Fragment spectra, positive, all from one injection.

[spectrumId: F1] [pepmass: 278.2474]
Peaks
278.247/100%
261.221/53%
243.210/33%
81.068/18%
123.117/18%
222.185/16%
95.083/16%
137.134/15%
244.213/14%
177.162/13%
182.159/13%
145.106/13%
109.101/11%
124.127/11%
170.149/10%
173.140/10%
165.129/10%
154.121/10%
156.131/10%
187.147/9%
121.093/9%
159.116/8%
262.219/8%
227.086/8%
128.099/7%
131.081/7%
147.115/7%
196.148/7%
Tentatively the lipid FA 18:3 amide (C18H31NO, [M+H]+). Eluted at 5.3 min.

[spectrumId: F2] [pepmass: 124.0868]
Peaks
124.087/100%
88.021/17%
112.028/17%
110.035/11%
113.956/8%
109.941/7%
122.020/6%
C6H10N3+; most likely C6H9N3 as [M+H]+. No structure assigned. Eluted at 5.4 min.

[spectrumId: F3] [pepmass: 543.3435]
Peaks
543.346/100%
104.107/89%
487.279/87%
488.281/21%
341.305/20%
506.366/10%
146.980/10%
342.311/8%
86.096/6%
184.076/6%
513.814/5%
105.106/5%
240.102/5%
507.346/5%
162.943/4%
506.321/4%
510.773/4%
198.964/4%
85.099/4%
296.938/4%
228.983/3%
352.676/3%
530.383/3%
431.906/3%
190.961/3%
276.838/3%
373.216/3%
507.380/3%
Mass differences fit C4H8 to 487.279. By mass alone: 104.107 C5H14NO+, 86.096 C5H12N+. Commonly read as 104.107 (choline), though other structures fit. Formula: undetermined. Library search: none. Eluted at 5.4 min.

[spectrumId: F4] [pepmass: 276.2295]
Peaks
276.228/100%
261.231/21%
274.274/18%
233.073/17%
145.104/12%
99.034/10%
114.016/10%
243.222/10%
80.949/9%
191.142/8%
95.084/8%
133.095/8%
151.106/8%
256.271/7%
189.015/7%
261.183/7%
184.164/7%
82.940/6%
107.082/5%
Composition C16H31NNaO+; not identified further. This ion alone may not settle the call. Eluted at 5.5 min.

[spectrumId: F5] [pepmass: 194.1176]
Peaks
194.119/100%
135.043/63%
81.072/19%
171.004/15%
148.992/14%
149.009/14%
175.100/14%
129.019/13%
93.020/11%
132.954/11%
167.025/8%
Mass differences fit C3H9N to 135.043. Formula: undetermined. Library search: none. Eluted at 5.6 min.

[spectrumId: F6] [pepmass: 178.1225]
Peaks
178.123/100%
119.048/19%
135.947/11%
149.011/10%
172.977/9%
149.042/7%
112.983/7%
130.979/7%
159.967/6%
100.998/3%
Ion formula probably C11H16NO+. Eluted at 5.7 min.

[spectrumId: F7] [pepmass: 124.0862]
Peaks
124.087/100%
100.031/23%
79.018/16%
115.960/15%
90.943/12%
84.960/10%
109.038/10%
Ion formula probably C6H10N3+. A better scan would help confirm this. Eluted at 5.8 min.

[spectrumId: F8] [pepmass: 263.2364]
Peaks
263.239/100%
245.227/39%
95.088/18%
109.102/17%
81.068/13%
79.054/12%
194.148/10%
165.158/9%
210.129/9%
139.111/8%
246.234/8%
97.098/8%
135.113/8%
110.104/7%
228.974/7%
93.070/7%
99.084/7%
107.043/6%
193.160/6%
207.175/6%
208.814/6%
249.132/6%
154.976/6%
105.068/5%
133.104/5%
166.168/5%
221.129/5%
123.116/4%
Mass differences fit C4H8 to 207.175. By mass alone: 123.116 C9H15+, 109.102 C8H13+, 93.070 C7H9+, 79.054 C6H7+. Formula: undetermined. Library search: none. Eluted at 6.0 min.

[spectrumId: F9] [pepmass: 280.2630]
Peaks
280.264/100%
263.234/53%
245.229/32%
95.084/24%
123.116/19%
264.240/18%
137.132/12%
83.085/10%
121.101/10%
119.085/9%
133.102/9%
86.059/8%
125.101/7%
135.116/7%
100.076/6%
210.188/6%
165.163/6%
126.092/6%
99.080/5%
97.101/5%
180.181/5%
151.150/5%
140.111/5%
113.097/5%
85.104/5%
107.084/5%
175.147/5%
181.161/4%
Probably FA 18:2 amide, C18H33NO, as [M+H]+. Eluted at 6.1 min.
Peak assignments: m/z 280.264 precursor | m/z 263.234 C18H31O+ | m/z 165.163 C12H21+ | m/z 137.132 C10H17+ | m/z 135.116 C10H15+ | m/z 126.092 C7H12NO+ | m/z 123.116 C9H15+ | m/z 121.101 C9H13+ | m/z 119.085 C9H11+ | m/z 107.084 C8H11+ | m/z 100.076 C5H10NO+ | m/z 99.080 C6H11O+ | m/z 97.101 C7H13+ | m/z 95.084 C7H11+ | m/z 86.059 C4H8NO+ | m/z 83.085 C6H11+

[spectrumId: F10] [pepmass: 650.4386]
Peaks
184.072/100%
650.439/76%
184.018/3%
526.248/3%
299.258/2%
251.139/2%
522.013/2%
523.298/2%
C33H65NO9P+; most likely C33H64NO9P as [M+H]+. No structure assigned. Class: Glycerophospholipids. Eluted at 6.1 min.
Peak assignments: m/z 650.439 precursor | m/z 184.072 C5H15NO4P+

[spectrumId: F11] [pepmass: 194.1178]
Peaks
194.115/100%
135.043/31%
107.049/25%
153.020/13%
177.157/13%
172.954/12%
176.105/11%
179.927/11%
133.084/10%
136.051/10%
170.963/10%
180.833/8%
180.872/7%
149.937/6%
C11H16NO2+; most likely C11H15NO2 as [M+H]+. No structure assigned. Eluted at 6.2 min.

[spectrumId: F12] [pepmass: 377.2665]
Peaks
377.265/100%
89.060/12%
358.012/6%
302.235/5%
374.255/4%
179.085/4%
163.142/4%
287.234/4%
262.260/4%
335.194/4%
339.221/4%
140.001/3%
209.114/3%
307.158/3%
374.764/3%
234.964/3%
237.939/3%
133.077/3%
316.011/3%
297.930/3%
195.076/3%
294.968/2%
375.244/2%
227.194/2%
Mass differences fit C2H5NO2 to 302.235. By mass alone: 89.060 C4H9O2+. Commonly read as 89.060 (polyethylene glycol unit), though other structures fit. Formula: undetermined. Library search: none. Eluted at 6.2 min.

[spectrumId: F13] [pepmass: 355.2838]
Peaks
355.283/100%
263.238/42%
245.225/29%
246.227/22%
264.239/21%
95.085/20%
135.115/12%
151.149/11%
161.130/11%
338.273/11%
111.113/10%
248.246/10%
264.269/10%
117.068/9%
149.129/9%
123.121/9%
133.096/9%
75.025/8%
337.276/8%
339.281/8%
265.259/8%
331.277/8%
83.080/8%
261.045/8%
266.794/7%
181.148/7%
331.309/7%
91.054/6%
Ion formula probably C21H39O4+. A better scan would help confirm this. Eluted at 6.2 min.

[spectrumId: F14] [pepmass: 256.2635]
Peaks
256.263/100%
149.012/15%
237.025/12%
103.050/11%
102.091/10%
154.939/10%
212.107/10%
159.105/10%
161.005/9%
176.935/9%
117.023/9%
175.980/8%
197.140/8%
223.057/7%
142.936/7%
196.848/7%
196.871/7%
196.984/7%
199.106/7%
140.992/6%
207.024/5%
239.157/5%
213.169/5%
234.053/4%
Ion formula probably C16H34NO+. A better scan would help confirm this. Eluted at 6.3 min.

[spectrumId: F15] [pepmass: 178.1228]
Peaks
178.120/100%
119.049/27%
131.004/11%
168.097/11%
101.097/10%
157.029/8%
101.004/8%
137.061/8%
Ion formula probably C11H16NO+. Eluted at 6.4 min.

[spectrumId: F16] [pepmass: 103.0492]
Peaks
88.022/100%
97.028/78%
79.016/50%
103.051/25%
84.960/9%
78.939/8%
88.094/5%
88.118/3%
Ion formula probably C3H7N2O2+. A better scan would help confirm this. Much of the strong signal is not assigned to this ion. Eluted at 6.4 min.

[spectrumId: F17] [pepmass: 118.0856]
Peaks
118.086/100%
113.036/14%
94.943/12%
Ion formula probably C5H12NO2+. A better scan would help confirm this. Eluted at 6.6 min.

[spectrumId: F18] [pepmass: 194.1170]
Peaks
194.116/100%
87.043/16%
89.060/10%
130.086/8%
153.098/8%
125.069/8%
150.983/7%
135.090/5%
C11H16NO2+; most likely C11H15NO2 as [M+H]+. No structure assigned. Eluted at 6.7 min.
Peak assignments: m/z 194.116 precursor | m/z 130.086 C6H12NO2+ | m/z 87.043 C4H7O2+

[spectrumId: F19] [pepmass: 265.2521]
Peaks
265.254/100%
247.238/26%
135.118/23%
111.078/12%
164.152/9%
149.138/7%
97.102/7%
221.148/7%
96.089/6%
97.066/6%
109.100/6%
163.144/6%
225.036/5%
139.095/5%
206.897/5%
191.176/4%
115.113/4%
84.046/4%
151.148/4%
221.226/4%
C18H33O+; most likely C18H32O as [M+H]+. No structure assigned. Eluted at 6.8 min.

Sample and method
Sample origin: Mus musculus
Acquired on: maXis
Health: autism spectrum disorder model
Title: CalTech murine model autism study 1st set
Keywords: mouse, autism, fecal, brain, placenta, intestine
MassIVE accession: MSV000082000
